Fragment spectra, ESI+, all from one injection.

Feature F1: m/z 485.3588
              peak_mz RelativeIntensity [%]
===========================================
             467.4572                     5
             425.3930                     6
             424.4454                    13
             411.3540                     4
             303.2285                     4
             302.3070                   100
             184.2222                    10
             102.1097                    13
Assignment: [M+H]+ of C26H48N2O6; best candidate, uncertain: CC1(C)CC(OC(=O)CCC(=O)OC2CC(C)(C)N(CCO)C(C)(C)C2)CC(C)(C)N1CCO. A better scan would help confirm this. Confidence 0.67. tR 5.5 min.
Chance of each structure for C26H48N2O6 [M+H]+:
  CC1(C)CC(OC(=O)CCC(=O)OC2CC(C)(C)N(CCO)C(C)(C)C2)CC(C)(C)N1CCO 0.67
  CCON1C(C)(C)CC(OC(=O)CCC(=O)OC2CC(C)(C)N(OCC)C(C)(C)C2)CC1(C)C 0.04
  other 0.29
Peaks:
  302.3070 C18H40NO2+

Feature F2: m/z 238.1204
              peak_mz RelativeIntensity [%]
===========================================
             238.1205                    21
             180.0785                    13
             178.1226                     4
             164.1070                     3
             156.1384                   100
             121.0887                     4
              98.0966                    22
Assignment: Small ions: 98.0966 C6H12N+. Formula candidates: C9H21NO4P+ (77% of fragment height). tR 5.5 min.

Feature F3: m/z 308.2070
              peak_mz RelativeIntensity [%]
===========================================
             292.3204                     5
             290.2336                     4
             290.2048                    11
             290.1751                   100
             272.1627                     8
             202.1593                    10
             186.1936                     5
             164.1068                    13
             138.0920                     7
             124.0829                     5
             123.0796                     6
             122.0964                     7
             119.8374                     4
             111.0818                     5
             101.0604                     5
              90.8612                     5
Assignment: Small ions: 138.0920 C8H12NO+. tR 5.5 min.

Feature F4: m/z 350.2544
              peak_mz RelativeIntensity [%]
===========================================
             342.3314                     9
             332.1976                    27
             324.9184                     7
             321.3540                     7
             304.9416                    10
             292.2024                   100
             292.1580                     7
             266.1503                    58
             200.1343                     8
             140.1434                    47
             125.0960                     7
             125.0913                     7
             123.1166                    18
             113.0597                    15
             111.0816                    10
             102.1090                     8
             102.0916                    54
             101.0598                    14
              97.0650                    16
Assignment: Small ions: 140.1434 C9H18N+, 123.1166 C9H15+, 111.0816 C7H11O+. tR 5.6 min.

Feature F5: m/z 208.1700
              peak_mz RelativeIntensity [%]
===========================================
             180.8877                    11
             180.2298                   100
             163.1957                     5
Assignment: Tentative composition C13H22NO+. A better scan would help confirm this. Some main peaks are unassigned, so the spectrum may be mixed. tR 5.6 min.

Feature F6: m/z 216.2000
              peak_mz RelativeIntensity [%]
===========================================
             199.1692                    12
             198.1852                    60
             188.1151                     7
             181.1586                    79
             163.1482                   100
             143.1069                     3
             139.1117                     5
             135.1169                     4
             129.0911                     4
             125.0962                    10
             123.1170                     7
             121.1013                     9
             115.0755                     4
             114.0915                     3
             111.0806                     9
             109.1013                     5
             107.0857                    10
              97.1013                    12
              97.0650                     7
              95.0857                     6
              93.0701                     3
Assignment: Unknown. tR 5.7 min.

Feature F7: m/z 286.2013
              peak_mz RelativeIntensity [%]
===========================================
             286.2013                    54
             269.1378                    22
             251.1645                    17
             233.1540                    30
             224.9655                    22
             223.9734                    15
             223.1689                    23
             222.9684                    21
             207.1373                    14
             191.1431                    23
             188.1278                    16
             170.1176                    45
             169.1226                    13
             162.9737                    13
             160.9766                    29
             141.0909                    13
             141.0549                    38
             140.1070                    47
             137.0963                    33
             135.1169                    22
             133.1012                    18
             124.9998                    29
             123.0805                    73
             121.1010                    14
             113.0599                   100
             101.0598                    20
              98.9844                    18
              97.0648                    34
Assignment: Tentative composition C15H28NO4+. A better scan would help confirm this. Confidence 0.64. tR 5.7 min.
Peaks:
  286.2013 C15H28NO4+ (precursor)
  251.1645 C15H23O3+ loss of H2O + NH3
  233.1540 C15H21O2+ loss of 2 H2O + NH3
  223.1689 C14H23O2+ loss of CH5NO2
  207.1373 C13H19O2+ loss of C2H9NO2
  191.1431 C13H19O+ loss of C2H9NO3
  188.1278 C9H18NO3+ loss of C6H10O
  170.1176 C9H16NO2+
  169.1226 C10H17O2+
  141.0909 C8H13O2+
  141.0549 C7H9O3+
  140.1070 C8H14NO+
  137.0963 C9H13O+
  135.1169 C10H15+
  133.1012 C10H13+
  123.0805 C8H11O+
  121.1010 C9H13+
  113.0599 C6H9O2+
  101.0598 C5H9O2+
  97.0648 C6H9O+

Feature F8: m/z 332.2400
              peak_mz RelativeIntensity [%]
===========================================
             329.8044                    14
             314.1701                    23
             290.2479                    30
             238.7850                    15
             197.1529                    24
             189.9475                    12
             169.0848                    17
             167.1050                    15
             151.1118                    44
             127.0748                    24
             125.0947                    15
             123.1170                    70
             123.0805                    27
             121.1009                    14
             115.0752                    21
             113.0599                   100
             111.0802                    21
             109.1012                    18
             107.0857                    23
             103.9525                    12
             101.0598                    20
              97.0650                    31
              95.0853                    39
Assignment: Small ions: 123.1170 C9H15+, 121.1009 C9H13+, 109.1012 C8H13+, 107.0857 C8H11+, 95.0853 C7H11+. tR 5.8 min.

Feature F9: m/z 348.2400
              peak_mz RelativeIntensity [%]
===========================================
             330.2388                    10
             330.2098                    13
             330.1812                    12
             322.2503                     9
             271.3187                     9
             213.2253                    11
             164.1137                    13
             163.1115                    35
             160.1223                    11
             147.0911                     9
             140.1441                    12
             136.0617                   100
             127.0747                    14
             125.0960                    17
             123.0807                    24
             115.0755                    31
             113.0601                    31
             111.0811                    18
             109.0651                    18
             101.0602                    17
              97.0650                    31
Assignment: Small ions: 140.1441 C9H18N+, 111.0811 C7H11O+. Formula candidates: C17H34NO6+ (70% of fragment height). tR 5.8 min.

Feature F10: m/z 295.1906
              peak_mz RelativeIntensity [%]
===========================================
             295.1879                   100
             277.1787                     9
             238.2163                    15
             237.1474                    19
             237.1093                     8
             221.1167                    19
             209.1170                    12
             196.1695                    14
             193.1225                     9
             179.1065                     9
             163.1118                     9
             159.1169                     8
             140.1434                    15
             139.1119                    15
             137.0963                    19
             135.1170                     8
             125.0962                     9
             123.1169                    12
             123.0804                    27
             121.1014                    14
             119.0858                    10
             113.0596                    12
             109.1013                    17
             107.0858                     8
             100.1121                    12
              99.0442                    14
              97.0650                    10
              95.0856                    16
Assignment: Small ions: 159.1169 C12H15+, 140.1434 C9H18N+, 135.1170 C10H15+, 123.1169 C9H15+, 121.1014 C9H13+, 119.0858 C9H11+, 109.1013 C8H13+, 107.0858 C8H11+, 100.1121 C6H14N+, 95.0856 C7H11+. tR 5.8 min.

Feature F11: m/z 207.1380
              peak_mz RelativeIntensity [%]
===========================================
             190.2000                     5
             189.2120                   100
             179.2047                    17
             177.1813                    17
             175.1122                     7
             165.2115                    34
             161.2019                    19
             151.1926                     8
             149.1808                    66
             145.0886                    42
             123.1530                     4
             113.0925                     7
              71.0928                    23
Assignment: The ion is C13H19O2+. A better scan would help confirm this. Some main peaks are unassigned, so the spectrum may be mixed. tR 5.9 min.

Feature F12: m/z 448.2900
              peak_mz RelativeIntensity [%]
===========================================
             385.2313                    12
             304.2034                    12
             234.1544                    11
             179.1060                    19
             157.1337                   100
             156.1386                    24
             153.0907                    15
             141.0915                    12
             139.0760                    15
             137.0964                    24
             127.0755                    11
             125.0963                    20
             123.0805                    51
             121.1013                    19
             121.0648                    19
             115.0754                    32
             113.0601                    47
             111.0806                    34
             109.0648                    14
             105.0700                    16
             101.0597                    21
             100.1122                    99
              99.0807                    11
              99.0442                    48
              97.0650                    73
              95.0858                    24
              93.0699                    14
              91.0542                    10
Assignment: Tentative composition C22H42NO8+. Confidence 0.79. tR 5.9 min.
Peaks:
  304.2034 C19H28O3+•
  179.1060 C11H15O2+
  156.1386 C9H18NO+
  153.0907 C9H13O2+
  141.0915 C8H13O2+
  139.0760 C8H11O2+
  137.0964 C9H13O+
  127.0755 C7H11O2+
  125.0963 C8H13O+
  123.0805 C8H11O+
  121.1013 C9H13+
  121.0648 C8H9O+
  115.0754 C6H11O2+
  113.0601 C6H9O2+
  111.0806 C7H11O+
  109.0648 C7H9O+
  105.0700 C8H9+
  101.0597 C5H9O2+
  100.1122 C6H14N+
  99.0807 C6H11O+
  99.0442 C5H7O2+
  97.0650 C6H9O+
  95.0858 C7H11+
  93.0699 C7H9+
  91.0542 C7H7+

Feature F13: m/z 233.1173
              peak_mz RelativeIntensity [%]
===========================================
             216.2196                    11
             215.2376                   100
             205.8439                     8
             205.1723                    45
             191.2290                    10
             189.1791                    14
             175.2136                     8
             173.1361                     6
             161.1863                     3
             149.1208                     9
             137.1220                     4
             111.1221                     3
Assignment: The ion is C14H17O3+. A better scan would help confirm this. Some main peaks are unassigned, so the spectrum may be mixed. tR 5.9 min.

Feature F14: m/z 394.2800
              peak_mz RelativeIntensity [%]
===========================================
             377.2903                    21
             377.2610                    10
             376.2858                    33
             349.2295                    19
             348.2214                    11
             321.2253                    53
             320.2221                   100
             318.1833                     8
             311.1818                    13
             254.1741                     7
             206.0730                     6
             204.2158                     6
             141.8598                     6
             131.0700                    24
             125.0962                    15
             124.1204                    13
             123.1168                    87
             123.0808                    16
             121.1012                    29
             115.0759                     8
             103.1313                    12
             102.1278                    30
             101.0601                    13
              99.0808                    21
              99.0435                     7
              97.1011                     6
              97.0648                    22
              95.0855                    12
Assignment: Small ions: 123.1168 C9H15+, 121.1012 C9H13+, 102.1278 C6H16N+, 97.1011 C7H13+, 95.0855 C7H11+. Formula candidates: C19H40NO7+ (68% of fragment height). tR 6.0 min.

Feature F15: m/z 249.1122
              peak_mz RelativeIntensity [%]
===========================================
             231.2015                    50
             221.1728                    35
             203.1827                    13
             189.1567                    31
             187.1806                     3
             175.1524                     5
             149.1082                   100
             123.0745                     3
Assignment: The ion is C14H17O4+. A better scan would help confirm this. Some main peaks are unassigned, so the spectrum may be mixed. tR 6.0 min.

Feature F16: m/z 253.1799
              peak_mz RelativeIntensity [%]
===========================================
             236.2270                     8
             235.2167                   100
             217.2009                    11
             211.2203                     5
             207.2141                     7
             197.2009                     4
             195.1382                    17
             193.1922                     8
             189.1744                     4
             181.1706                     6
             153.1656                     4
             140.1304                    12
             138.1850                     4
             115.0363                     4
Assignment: The ion is C15H25O3+. A better scan would help confirm this. Some main peaks are unassigned, so the spectrum may be mixed. tR 6.0 min.

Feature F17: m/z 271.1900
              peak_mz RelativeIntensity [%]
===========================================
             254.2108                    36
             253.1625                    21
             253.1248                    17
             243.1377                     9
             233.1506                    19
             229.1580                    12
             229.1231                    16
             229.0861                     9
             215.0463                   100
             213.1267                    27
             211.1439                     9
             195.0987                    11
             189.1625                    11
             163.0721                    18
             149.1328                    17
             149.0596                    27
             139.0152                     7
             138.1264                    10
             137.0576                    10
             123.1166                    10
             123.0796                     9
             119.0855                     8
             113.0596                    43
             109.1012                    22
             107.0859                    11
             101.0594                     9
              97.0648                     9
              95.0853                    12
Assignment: Small ions: 149.1328 C11H17+, 123.1166 C9H15+, 109.1012 C8H13+, 107.0859 C8H11+, 95.0853 C7H11+. tR 6.2 min.

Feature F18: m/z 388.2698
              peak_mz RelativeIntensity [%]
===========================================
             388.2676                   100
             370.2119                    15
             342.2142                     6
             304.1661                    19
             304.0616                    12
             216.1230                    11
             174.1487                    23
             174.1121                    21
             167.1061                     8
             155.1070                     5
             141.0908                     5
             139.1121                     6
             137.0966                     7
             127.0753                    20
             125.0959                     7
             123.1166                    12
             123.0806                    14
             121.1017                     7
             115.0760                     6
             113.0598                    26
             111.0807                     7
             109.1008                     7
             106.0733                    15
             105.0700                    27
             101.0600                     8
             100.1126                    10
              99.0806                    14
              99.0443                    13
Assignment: Small ions: 123.1166 C9H15+, 121.1017 C9H13+, 115.0760 C6H11O2+, 109.1008 C8H13+, 105.0700 C8H9+, 100.1126 C6H14N+. Formula candidates: C20H38NO6+ (79% of fragment height). tR 6.2 min.

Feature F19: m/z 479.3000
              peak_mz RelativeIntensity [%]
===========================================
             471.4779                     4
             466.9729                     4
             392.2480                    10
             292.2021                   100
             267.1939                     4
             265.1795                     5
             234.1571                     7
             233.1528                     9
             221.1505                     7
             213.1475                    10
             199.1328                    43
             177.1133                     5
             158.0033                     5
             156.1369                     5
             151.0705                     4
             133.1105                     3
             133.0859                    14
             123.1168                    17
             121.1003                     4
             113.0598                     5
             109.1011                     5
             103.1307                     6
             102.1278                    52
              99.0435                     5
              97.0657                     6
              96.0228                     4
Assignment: Small ions: 123.1168 C9H15+, 102.1278 C6H16N+, 97.0657 C6H9O+. tR 6.3 min.

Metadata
Organism or sample type: Homo sapiens
MS platform: LTQ Orbitrap Velos
Material: primary human airway epithelial cells
Treatment: icMERS-CoV infection
Method: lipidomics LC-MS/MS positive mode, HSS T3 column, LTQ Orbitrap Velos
Time: 36 h
Project: Primary human airway epithelial cells lipidome response to an icMERS coronavirus MHAE003
Repository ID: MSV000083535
